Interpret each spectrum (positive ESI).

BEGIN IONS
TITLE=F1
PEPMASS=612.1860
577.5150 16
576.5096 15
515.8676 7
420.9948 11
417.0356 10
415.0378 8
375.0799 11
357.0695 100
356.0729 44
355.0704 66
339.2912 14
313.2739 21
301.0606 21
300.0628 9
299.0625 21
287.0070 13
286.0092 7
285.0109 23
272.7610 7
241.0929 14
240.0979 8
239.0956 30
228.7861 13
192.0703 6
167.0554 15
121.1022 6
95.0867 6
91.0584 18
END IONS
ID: Low-mass fragments fit 95.0867 C7H11+. Retention 0.2 min. Collision energy 25.

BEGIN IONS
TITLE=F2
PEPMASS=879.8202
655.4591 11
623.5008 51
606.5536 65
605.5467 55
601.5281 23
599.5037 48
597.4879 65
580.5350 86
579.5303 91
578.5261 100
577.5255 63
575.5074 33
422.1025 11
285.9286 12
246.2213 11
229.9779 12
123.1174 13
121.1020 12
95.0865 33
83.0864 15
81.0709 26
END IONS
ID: Ion formula probably C55H108NO6+. What was isolated is the M+1 isotope of that ion. The spectrum may be mixed. Retention 0.8 min. Collision energy 25.

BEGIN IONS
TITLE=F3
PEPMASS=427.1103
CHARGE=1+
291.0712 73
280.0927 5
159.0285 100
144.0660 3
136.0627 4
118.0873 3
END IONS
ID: Unassigned. Retention 0.9 min. Collision energy 25.

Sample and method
Source: Mus musculus
Instrument: Thermo Q Exactive Plus Orbitrap
Material: liver
Treatment: high-fat diet
Time: 16 weeks
Method: positive mode, reversed phase C18
Genotype: LBP overexpression knock-in (LBP KI/KI)
Run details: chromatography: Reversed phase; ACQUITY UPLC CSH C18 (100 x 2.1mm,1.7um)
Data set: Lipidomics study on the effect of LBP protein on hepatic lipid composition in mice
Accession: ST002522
